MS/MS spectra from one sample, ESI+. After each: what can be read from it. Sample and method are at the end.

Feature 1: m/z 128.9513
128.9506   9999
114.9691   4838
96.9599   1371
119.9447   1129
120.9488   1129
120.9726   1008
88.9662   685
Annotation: Tentative composition C2H3Cl2O2+. This scan alone may not settle the call. tR 658 s.

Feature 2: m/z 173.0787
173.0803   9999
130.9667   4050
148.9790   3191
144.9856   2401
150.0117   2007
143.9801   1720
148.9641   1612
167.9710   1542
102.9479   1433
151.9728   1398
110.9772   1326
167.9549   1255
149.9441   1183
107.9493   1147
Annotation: Likely inorganic or metal-containing ion. This scan alone may not settle the call. (p = 0.74). tR 660 s.

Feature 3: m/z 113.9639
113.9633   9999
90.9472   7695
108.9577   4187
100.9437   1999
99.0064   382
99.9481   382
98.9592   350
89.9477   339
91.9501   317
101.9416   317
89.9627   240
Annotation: Likely inorganic or metal-containing ion. (p = 0.80). tR 660 s.

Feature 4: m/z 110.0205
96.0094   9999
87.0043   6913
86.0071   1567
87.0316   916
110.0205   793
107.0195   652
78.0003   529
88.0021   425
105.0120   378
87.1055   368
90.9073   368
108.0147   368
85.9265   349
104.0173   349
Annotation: Likely magnesium adduct ion: MgC2H4N3O+. This scan alone may not settle the call. (p = 0.90). tR 663 s.

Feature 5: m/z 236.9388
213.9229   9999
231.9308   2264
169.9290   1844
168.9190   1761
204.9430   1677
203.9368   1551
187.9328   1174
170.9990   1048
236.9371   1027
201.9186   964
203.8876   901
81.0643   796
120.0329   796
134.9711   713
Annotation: Likely inorganic or metal-containing ion. (p = 0.80). tR 666 s.

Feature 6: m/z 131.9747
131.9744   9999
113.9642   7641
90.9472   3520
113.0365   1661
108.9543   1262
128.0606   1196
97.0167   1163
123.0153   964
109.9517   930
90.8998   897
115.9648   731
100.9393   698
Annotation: Likely inorganic or metal-containing ion. (p = 0.80). tR 667 s.

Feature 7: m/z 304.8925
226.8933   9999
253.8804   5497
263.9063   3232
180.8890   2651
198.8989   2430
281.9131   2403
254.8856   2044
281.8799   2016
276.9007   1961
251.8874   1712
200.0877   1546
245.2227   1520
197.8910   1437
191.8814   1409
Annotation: Likely inorganic or metal-containing ion. This scan alone may not settle the call. (p = 0.51). tR 668 s.

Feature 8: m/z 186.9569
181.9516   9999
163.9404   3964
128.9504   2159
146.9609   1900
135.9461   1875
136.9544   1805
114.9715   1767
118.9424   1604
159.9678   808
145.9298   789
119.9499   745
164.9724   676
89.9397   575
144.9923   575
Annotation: Likely inorganic or metal-containing ion. (p = 0.80). tR 670 s.

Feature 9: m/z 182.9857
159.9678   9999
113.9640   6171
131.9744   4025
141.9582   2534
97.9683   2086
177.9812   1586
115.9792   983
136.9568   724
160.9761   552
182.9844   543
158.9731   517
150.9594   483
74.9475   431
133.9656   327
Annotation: Likely inorganic or metal-containing ion. (p = 0.80). tR 676 s.

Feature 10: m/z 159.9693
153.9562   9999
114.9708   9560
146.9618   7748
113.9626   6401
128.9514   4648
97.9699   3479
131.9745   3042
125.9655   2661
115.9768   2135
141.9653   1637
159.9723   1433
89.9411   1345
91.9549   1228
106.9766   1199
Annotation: Likely inorganic or metal-containing ion. (p = 0.80). tR 677 s.

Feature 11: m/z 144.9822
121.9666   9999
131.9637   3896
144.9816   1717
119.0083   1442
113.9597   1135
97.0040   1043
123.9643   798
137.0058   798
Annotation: Likely inorganic or metal-containing ion. (p = 0.80). tR 678 s.

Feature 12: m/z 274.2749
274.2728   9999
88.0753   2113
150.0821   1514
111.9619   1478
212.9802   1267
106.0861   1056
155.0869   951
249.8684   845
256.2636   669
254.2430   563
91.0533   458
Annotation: Tentative composition C16H36NO2+. tR 695 s.

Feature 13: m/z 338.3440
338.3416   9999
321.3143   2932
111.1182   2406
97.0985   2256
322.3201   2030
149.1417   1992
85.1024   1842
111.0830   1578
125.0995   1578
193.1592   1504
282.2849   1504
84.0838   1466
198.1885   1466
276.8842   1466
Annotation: Tentative composition C22H44NO+. This scan alone may not settle the call. Some main peaks are unassigned, so the spectrum may be mixed. tR 715 s.

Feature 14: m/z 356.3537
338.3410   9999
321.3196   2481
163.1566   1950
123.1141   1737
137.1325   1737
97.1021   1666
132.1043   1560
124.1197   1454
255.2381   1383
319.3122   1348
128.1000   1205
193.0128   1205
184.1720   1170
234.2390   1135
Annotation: Ion C22H46NO2+, likely [M+H]+ of C22H45NO2; structure open. tR 716 s.

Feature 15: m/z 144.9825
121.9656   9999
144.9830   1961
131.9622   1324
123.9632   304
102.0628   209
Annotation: Likely inorganic or metal-containing ion. (p = 0.80). tR 735 s.

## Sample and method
Acquired on: maXis
Run type: blank
Dataset: AMG 500 09202016
Repository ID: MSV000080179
